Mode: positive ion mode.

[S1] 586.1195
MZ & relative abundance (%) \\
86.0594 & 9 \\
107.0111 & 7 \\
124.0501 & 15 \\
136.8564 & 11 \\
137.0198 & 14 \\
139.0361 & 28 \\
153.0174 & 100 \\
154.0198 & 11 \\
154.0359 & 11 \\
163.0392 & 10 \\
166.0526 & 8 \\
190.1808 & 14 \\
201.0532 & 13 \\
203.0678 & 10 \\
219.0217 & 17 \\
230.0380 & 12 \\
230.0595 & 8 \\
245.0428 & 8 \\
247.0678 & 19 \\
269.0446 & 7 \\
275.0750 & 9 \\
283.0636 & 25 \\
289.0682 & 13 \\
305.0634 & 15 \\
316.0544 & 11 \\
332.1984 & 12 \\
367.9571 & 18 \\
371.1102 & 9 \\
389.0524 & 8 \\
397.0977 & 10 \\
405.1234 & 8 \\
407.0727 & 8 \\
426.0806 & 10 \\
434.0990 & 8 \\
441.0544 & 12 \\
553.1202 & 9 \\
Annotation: Low-mass fragments fit 124.0501 C5H6N3O+, 86.0594 C4H8NO+. No confident formula. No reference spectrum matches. Observed at 409 s.

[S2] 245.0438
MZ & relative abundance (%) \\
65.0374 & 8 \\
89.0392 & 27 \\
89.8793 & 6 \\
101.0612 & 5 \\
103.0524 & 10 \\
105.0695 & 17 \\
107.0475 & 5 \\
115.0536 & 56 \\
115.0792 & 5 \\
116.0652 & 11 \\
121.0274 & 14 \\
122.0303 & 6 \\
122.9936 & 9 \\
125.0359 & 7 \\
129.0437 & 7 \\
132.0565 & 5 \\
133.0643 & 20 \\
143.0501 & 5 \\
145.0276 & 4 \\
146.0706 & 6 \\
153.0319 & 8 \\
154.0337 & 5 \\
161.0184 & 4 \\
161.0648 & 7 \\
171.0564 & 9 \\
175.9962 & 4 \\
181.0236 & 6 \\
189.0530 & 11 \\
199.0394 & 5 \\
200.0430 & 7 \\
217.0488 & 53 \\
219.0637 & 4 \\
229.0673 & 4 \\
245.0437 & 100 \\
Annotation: Ion formula C13H9O5+; adduct and structure open. May be an in-source fragment. Observed at 409 s.

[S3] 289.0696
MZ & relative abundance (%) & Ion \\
59.9524 & 6 &  \\
62.0859 & 8 &  \\
67.0179 & 7 & C4H3O+ \\
67.0535 & 6 & C5H7+ \\
68.0565 & 7 &  \\
68.9958 & 9 &  \\
89.0374 & 17 & C7H5+ \\
93.0323 & 8 & C6H5O+ (C9H8O5 lost) \\
99.0419 & 7 &  \\
109.0302 & 7 &  \\
111.0441 & 11 & C6H7O2+ (C9H6O4 lost) \\
115.0546 & 8 & C9H7+ (C6H6O6 lost) \\
117.0534 & 9 &  \\
123.0436 & 61 & C7H7O2+ (C8H6O4 lost) \\
127.0390 & 34 & C6H7O3+ (C9H6O3 lost) \\
128.0595 & 6 &  \\
129.0713 & 13 &  \\
135.0440 & 97 & C8H7O2+ (C7H6O4 lost) \\
136.0451 & 7 &  \\
139.0387 & 100 & C7H7O3+ (C8H6O3 lost) \\
140.0410 & 16 &  \\
141.0707 & 14 &  \\
147.0428 & 14 & C9H7O2+ (C6H6O4 lost) \\
151.0397 & 39 &  \\
152.0392 & 7 &  \\
153.0174 & 7 & C7H5O4+ (C8H8O2 lost) \\
163.0384 & 21 & C9H7O3+ (C6H6O3 lost) \\
164.0405 & 6 &  \\
173.0578 & 8 &  \\
178.0552 & 7 &  \\
179.0357 & 8 &  \\
193.2134 & 7 &  \\
207.0652 & 9 & C11H11O4+ (C4H2O2 lost) \\
225.0503 & 8 &  \\
259.0619 & 7 &  \\
261.0724 & 8 &  \\
Annotation: C15H13O6+; most likely C15H12O6 as [M+H]+. No structure assigned. A better scan would help confirm this. Observed at 410 s.
Ranked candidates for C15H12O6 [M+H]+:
2-(3,4-dihydroxyphenyl)-2H-chromene-3,5,7-triol, OC1=Cc2c(O)cc(O)cc2OC1c1ccc(O)c(O)c1: 7%
2-(3,4-dihydroxyphenyl)-4H-chromene-4,5,7-triol, Oc1cc(O)c2c(c1)OC(c1ccc(O)c(O)c1)=CC2O: 6%
O=C1c2cc(O)cc(O)c2OCC1c1ccc(O)c(O)c1: 4%
other: 83%

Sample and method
Organism: Nepenthes x ventrata
Instrument: Bruker Daltonics maXis series
Run details: material: leaf blade; time: 72 h; treatment: untreated (no prey); extract: polar (methanol buffer); method: concentrated injection, positive mode
Title: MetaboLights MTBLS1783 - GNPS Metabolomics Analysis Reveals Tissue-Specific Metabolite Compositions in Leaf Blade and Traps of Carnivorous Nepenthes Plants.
